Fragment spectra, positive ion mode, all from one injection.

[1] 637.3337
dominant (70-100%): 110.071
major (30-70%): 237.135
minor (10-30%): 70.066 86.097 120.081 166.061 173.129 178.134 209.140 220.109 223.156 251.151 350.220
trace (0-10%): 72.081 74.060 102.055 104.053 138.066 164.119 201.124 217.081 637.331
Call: Low-mass fragments fit 173.129 C8H17N2O2+, 164.119 C9H14N3+, 138.066 C6H8N3O+, 120.081 C8H10N+, 110.071 C5H8N3+, 86.097 C5H12N+, 74.060 C3H8NO+, 72.081 C4H10N+, 70.066 C4H8N+. Commonly read as 110.071 (histidine immonium), 86.097 (leucine or isoleucine immonium), though other structures fit. No formula scored well. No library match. RT = 32 s

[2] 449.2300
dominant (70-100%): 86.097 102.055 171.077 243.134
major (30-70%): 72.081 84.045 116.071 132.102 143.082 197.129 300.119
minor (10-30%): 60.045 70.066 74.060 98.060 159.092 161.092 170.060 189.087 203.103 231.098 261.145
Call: Low-mass fragments fit 171.077 C7H11N2O3+, 161.092 C6H13N2O3+, 159.092 C10H11N2+, 143.082 C6H11N2O2+, 132.102 C6H14NO2+, 116.071 C5H10NO2+, 102.055 C4H8NO2+, 98.060 C5H8NO+, 86.097 C5H12N+, 84.045 C4H6NO+, 74.060 C3H8NO+, 72.081 C4H10N+, 70.066 C4H8N+, 60.045 C2H6NO+. Commonly read as 159.092 (tryptophan immonium), 86.097 (leucine or isoleucine immonium), 84.045 (glutamate or glutamine fragment), though other structures fit. No formula scored well. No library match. RT = 34 s

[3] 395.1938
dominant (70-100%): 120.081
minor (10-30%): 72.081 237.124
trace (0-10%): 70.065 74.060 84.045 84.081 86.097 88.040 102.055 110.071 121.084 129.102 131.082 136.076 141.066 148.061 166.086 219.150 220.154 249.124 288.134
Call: Low-mass fragments fit 136.076 C8H10NO+, 120.081 C8H10N+, 86.097 C5H12N+, 72.081 C4H10N+, 70.065 C4H8N+. Commonly read as 120.081 (phenylalanine immonium), though other structures fit. Ranked ion formulas (unconfirmed): C18H27N4O6+ (score 0.15, explains 100%). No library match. RT = 35 s

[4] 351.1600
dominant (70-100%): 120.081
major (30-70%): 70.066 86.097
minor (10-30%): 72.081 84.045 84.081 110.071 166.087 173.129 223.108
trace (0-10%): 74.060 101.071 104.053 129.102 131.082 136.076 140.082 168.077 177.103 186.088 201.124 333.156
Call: Low-mass fragments fit 173.129 C8H17N2O2+, 168.077 C7H10N3O2+, 140.082 C6H10N3O+, 136.076 C8H10NO+, 131.082 C5H11N2O2+, 129.102 C6H13N2O+, 120.081 C8H10N+, 110.071 C5H8N3+, 101.071 C4H9N2O+, 86.097 C5H12N+, 84.081 C5H10N+, 84.045 C4H6NO+, 74.060 C3H8NO+, 72.081 C4H10N+, 70.066 C4H8N+. Commonly read as 120.081 (phenylalanine immonium), 86.097 (leucine or isoleucine immonium), 70.066 (proline immonium), though other structures fit. Ranked ion formulas (unconfirmed): C15H23N6O2S+ (score 0.30, explains 88%). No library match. RT = 35 s

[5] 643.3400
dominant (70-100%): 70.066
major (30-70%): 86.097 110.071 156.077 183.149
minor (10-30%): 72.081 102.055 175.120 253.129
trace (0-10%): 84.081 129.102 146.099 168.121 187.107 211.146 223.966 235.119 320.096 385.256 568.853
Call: Low-mass fragments fit 156.077 C6H10N3O2+, 129.102 C6H13N2O+, 110.071 C5H8N3+, 102.055 C4H8NO2+, 86.097 C5H12N+, 84.081 C5H10N+, 72.081 C4H10N+, 70.066 C4H8N+. Commonly read as 110.071 (histidine immonium), 86.097 (leucine or isoleucine immonium), 70.066 (proline immonium), though other structures fit. No formula scored well. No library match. RT = 36 s

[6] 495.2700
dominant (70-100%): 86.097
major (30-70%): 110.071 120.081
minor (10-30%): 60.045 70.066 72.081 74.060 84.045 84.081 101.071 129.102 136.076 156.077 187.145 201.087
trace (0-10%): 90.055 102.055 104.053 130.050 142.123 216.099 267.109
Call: Low-mass fragments fit 156.077 C6H10N3O2+, 142.123 C8H16NO+, 136.076 C8H10NO+, 130.050 C5H8NO3+, 129.102 C6H13N2O+, 120.081 C8H10N+, 110.071 C5H8N3+, 102.055 C4H8NO2+, 101.071 C4H9N2O+, 90.055 C3H8NO2+, 86.097 C5H12N+, 84.081 C5H10N+, 84.045 C4H6NO+, 74.060 C3H8NO+, 72.081 C4H10N+, 70.066 C4H8N+, 60.045 C2H6NO+. Commonly read as 136.076 (tyrosine immonium), 120.081 (phenylalanine immonium), 110.071 (histidine immonium), though other structures fit. No formula scored well. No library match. RT = 36 s

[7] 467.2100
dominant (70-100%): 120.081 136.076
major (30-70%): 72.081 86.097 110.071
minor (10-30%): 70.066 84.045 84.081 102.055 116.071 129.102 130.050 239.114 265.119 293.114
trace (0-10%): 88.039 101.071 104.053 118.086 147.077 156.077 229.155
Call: Ranked ion formulas (unconfirmed): C16H31N6O10+ (score 0.54, explains 97%). Top candidate: [M+H]+ of C16H30N6O10. Under C16H31N6O10+: assigned ions: 293.114 C14H17N2O5+, 265.119 C13H17N2O4+, 229.155 C11H21N2O3+, 156.077 C6H10N3O2+, 147.077 C5H11N2O3+, 136.076 C8H10NO+, 130.050 C5H8NO3+, 129.102 C6H13N2O+, 120.081 C8H10N+, 118.086 C5H12NO2+, 116.071 C5H10NO2+, 110.071 C5H8N3+, 102.055 C4H8NO2+, 101.071 C4H9N2O+, 88.039 C3H6NO2+, 86.097 C5H12N+, 84.081 C5H10N+, 84.045 C4H6NO+, 72.081 C4H10N+, 70.066 C4H8N+. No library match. RT = 38 s

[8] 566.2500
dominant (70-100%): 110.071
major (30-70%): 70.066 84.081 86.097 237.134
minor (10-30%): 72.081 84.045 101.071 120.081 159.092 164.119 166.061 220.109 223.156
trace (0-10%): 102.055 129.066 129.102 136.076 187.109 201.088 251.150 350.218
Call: Low-mass fragments fit 159.092 C10H11N2+, 136.076 C8H10NO+, 129.102 C6H13N2O+, 129.066 C5H9N2O2+, 120.081 C8H10N+, 110.071 C5H8N3+, 102.055 C4H8NO2+, 101.071 C4H9N2O+, 86.097 C5H12N+, 84.081 C5H10N+, 84.045 C4H6NO+, 72.081 C4H10N+, 70.066 C4H8N+. Commonly read as 120.081 (phenylalanine immonium), 110.071 (histidine immonium), 86.097 (leucine or isoleucine immonium), though other structures fit. Ranked ion formulas (unconfirmed): C30H36N3O8+ (score 0.14, explains 95%). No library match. RT = 38 s

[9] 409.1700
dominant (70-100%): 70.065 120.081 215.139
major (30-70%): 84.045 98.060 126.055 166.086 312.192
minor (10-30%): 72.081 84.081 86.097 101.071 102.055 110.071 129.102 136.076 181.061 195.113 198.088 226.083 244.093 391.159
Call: [M+H]+ of C18H24N4O7; a weak lead is Gln-Asp-Phe, NC(=O)CCC(N)C(=O)NC(CC(=O)O)C(=O)NC(Cc1ccccc1)C(=O)O or something close to it. RT = 39 s.
Possible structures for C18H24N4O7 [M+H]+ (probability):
- 0.65 Gln-Asp-Phe, NC(=O)CCC(N)C(=O)NC(CC(=O)O)C(=O)NC(Cc1ccccc1)C(=O)O
- 0.35 other
Peaks:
- 70.065 C4H8N+
- 72.081 C4H10N+
- 84.045 C4H6NO+
- 84.081 C5H10N+
- 86.097 C5H12N+
- 98.060 C5H8NO+
- 101.071 C4H9N2O+
- 102.055 C4H8NO2+
- 110.071 C5H8N3+
- 120.081 C8H10N+
- 126.055 C6H8NO2+
- 129.102 C6H13N2O+
- 136.076 C8H10NO+
- 166.086 C9H12NO2+
- 181.061 C8H9N2O3+
- 195.113 C10H15N2O2+
- 198.088 C8H12N3O3+
- 215.139 C10H19N2O3+
- 226.083 C9H12N3O4+
- 244.093 C9H14N3O5+

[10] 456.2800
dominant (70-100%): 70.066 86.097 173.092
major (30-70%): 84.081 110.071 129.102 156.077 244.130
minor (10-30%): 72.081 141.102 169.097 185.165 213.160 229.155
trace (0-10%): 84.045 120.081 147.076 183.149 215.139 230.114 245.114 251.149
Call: Tentative composition C21H38N5O6+. RT = 39 s.
Peaks:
- 70.066 C4H8N+
- 72.081 C4H10N+
- 84.045 C4H6NO+
- 84.081 C5H10N+
- 86.097 C5H12N+
- 110.071 C5H8N3+
- 120.081 C8H10N+
- 129.102 C6H13N2O+
- 141.102 C7H13N2O+
- 147.076 C5H11N2O3+
- 156.077 C6H10N3O2+
- 169.097 C8H13N2O2+
- 173.092 C7H13N2O3+
- 183.149 C10H19N2O+
- 185.165 C10H21N2O+
- 213.160 C11H21N2O2+
- 215.139 C10H19N2O3+
- 229.155 C11H21N2O3+
- 230.114 C9H16N3O4+
- 244.130 C10H18N3O4+
- 245.114 C10H17N2O5+
- 251.149 C11H23O6+

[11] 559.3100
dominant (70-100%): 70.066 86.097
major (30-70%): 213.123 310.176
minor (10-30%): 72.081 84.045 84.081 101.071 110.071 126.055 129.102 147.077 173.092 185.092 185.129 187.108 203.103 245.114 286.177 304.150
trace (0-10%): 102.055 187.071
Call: Tentative composition C24H43N6O9+. RT = 39 s.
Peaks:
- 70.066 C4H8N+
- 72.081 C4H10N+
- 84.045 C4H6NO+
- 84.081 C5H10N+
- 86.097 C5H12N+
- 101.071 C4H9N2O+
- 102.055 C4H8NO2+
- 110.071 C5H8N3+
- 126.055 C6H8NO2+
- 129.102 C6H13N2O+
- 147.077 C5H11N2O3+
- 173.092 C7H13N2O3+
- 185.092 C8H13N2O3+
- 185.129 C9H17N2O2+
- 187.071 C7H11N2O4+
- 187.108 C8H15N2O3+
- 203.103 C8H15N2O4+
- 213.123 C10H17N2O3+
- 245.114 C10H17N2O5+
- 286.177 C13H24N3O4+
- 304.150 C12H22N3O6+
- 310.176 C15H24N3O4+

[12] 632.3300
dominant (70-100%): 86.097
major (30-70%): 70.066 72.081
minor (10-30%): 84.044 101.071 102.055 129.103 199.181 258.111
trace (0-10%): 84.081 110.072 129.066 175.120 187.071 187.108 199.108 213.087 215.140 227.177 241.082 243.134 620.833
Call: Low-mass fragments fit 129.103 C6H13N2O+, 129.066 C5H9N2O2+, 110.072 C5H8N3+, 102.055 C4H8NO2+, 101.071 C4H9N2O+, 86.097 C5H12N+, 84.081 C5H10N+, 84.044 C4H6NO+, 72.081 C4H10N+, 70.066 C4H8N+. Commonly read as 86.097 (leucine or isoleucine immonium), 70.066 (proline immonium), though other structures fit. Ranked ion formulas (unconfirmed): C34H47N3NaO7+ (score 0.40, explains 92%). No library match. RT = 40 s

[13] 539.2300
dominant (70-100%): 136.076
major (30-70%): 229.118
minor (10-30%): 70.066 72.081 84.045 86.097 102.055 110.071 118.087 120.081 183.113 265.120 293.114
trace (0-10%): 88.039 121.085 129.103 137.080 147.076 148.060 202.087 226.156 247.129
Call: Low-mass fragments fit 136.076 C8H10NO+, 129.103 C6H13N2O+, 120.081 C8H10N+, 118.087 C5H12NO2+, 110.071 C5H8N3+, 102.055 C4H8NO2+, 86.097 C5H12N+, 84.045 C4H6NO+, 72.081 C4H10N+, 70.066 C4H8N+. Commonly read as 136.076 (tyrosine immonium), 120.081 (phenylalanine immonium), 110.071 (histidine immonium), though other structures fit. No formula scored well. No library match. RT = 41 s

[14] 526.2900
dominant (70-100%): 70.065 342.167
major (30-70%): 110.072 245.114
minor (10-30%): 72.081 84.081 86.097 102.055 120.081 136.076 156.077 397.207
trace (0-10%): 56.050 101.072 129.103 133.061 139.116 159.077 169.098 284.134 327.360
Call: [M+H]+ of C24H39N5O8; a weak lead is CCC(C)C(N)C(=O)NC(C)C(=O)N1CCCC1C(=O)N1CCCC1C(=O)NC(CCC(=O)O)C(=O)O or something close to it. Likely class: Polypeptides. RT = 41 s.
Possible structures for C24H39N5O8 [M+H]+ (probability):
- 0.21 CCC(C)C(N)C(=O)NC(C)C(=O)N1CCCC1C(=O)N1CCCC1C(=O)NC(CCC(=O)O)C(=O)O
- 0.03 CC(C)CC(N)C(=O)NC(C)C(=O)N1CCCC1C(=O)N1CCCC1C(=O)NC(CCC(=O)O)C(=O)O (in silico)
- 0.76 other
Peaks:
- 56.050 C3H6N+
- 70.065 C4H8N+
- 72.081 C4H10N+
- 84.081 C5H10N+
- 86.097 C5H12N+
- 101.072 C4H9N2O+
- 102.055 C4H8NO2+
- 110.072 C5H8N3+
- 120.081 C8H10N+
- 129.103 C6H13N2O+
- 133.061 C4H9N2O3+
- 136.076 C8H10NO+
- 156.077 C6H10N3O2+
- 159.077 C6H11N2O3+
- 169.098 C8H13N2O2+
- 245.114 C10H17N2O5+
- 284.134 C10H22NO8+
- 342.167 C15H24N3O6+
- 397.207 C18H29N4O6+

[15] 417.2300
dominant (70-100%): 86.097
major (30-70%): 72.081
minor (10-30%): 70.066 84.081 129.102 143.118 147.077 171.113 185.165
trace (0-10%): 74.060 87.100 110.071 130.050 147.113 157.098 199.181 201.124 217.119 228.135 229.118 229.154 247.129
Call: Low-mass fragments fit 171.113 C8H15N2O2+, 157.098 C7H13N2O2+, 147.113 C6H15N2O2+, 147.077 C5H11N2O3+, 143.118 C7H15N2O+, 130.050 C5H8NO3+, 129.102 C6H13N2O+, 110.071 C5H8N3+, 86.097 C5H12N+, 84.081 C5H10N+, 74.060 C3H8NO+, 72.081 C4H10N+, 70.066 C4H8N+. Commonly read as 86.097 (leucine or isoleucine immonium), 70.066 (proline immonium), though other structures fit. No formula scored well. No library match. RT = 42 s

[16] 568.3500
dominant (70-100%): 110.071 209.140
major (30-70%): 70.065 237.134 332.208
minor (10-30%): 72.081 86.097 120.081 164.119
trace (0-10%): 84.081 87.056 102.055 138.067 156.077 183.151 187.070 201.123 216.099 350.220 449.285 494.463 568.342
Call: Low-mass fragments fit 156.077 C6H10N3O2+, 120.081 C8H10N+, 110.071 C5H8N3+, 102.055 C4H8NO2+, 87.056 C3H7N2O+, 86.097 C5H12N+, 84.081 C5H10N+, 72.081 C4H10N+, 70.065 C4H8N+. Commonly read as 110.071 (histidine immonium), 86.097 (leucine or isoleucine immonium), 70.065 (proline immonium), though other structures fit. Ranked ion formulas (unconfirmed): C31H46N5O5+ (score 0.10, explains 91%). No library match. RT = 42 s

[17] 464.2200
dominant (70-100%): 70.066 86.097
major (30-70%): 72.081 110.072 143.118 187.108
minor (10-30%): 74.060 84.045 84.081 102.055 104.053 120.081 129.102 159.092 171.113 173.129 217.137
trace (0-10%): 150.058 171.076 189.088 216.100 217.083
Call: Low-mass fragments fit 173.129 C8H17N2O2+, 171.113 C8H15N2O2+, 171.076 C7H11N2O3+, 159.092 C10H11N2+, 143.118 C7H15N2O+, 129.102 C6H13N2O+, 120.081 C8H10N+, 110.072 C5H8N3+, 102.055 C4H8NO2+, 86.097 C5H12N+, 84.081 C5H10N+, 84.045 C4H6NO+, 74.060 C3H8NO+, 72.081 C4H10N+, 70.066 C4H8N+. Commonly read as 120.081 (phenylalanine immonium), 110.072 (histidine immonium), 86.097 (leucine or isoleucine immonium), though other structures fit. No formula scored well. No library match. RT = 43 s

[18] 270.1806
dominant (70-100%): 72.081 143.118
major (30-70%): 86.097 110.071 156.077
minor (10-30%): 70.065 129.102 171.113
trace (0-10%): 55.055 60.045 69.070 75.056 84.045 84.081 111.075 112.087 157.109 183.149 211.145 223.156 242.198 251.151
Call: Tentative composition C13H24N3O3+. This ion alone may not settle the call. RT = 47 s.
Peaks:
- 55.055 C4H7+
- 70.065 C4H8N+
- 72.081 C4H10N+
- 75.056 C2H7N2O+
- 84.081 C5H10N+
- 86.097 C5H12N+
- 110.071 C5H8N3+
- 129.102 C6H13N2O+
- 143.118 C7H15N2O+
- 156.077 C6H10N3O2+
- 171.113 C8H15N2O2+
- 211.145 C11H19N2O2+

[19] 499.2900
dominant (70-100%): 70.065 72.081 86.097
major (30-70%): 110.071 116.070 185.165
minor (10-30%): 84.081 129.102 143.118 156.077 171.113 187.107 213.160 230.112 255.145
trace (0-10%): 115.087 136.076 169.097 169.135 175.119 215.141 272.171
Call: Low-mass fragments fit 171.113 C8H15N2O2+, 169.097 C8H13N2O2+, 136.076 C8H10NO+, 129.102 C6H13N2O+, 116.070 C5H10NO2+, 115.087 C5H11N2O+, 110.071 C5H8N3+, 86.097 C5H12N+, 84.081 C5H10N+, 72.081 C4H10N+, 70.065 C4H8N+. Commonly read as 110.071 (histidine immonium), 86.097 (leucine or isoleucine immonium), 84.081 (lysine or pipecolate immonium), though other structures fit. No formula scored well. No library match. RT = 49 s

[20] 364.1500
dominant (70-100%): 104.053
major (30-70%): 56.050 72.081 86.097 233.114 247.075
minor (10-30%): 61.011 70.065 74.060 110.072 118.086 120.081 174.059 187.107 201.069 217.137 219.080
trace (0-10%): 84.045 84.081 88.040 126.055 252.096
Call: Tentative composition C17H22N3O6+. This ion alone may not settle the call. RT = 56 s.
Peaks:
- 56.050 C3H6N+
- 70.065 C4H8N+
- 72.081 C4H10N+
- 74.060 C3H8NO+
- 84.045 C4H6NO+
- 84.081 C5H10N+
- 86.097 C5H12N+
- 88.040 C3H6NO2+
- 110.072 C5H8N3+
- 118.086 C5H12NO2+
- 120.081 C8H10N+
- 126.055 C6H8NO2+
- 187.107 C8H15N2O3+
- 201.069 C16H9+
- 219.080 C16H11O+
- 233.114 C9H17N2O5+
- 247.075 C15H9N3O+•

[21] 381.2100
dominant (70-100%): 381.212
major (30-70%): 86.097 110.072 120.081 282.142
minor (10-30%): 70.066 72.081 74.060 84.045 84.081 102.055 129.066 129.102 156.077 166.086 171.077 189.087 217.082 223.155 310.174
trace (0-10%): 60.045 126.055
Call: Tentative composition C16H30N4NaO5+. This ion alone may not settle the call. RT = 57 s.
Peaks:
- 60.045 C2H6NO+
- 70.066 C4H8N+
- 72.081 C4H10N+
- 74.060 C3H8NO+
- 84.045 C4H6NO+
- 84.081 C5H10N+
- 86.097 C5H12N+
- 102.055 C4H8NO2+
- 110.072 C5H8N3+
- 120.081 C8H10N+
- 126.055 C6H8NO2+
- 129.066 C5H9N2O2+
- 129.102 C6H13N2O+
- 156.077 C6H10N3O2+
- 166.086 C9H12NO2+
- 171.077 C7H11N2O3+
- 189.087 C7H13N2O4+
- 217.082 C8H13N2O5+
- 223.155 C11H19N4O+
- 282.142 C11H21N3NaO4+
- 310.174 C13H25N3NaO4+
- 381.212 precursor

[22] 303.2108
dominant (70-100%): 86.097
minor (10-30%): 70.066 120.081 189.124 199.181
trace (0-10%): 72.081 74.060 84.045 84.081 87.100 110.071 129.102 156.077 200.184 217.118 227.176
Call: Ion C14H28N3O4+, likely [M+H]+ of C14H27N3O4; structure open. The selected precursor is its M+1 isotope peak. RT = 63 s

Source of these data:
Sample origin: Mus musculus
Acquired on: Q Exactive
Study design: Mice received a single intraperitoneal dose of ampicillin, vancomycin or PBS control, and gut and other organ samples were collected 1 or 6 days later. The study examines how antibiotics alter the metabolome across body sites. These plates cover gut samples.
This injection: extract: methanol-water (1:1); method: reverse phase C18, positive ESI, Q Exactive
Project: ABX 3D Mouse Plates 1-16
Tags: 3DMouse
MassIVE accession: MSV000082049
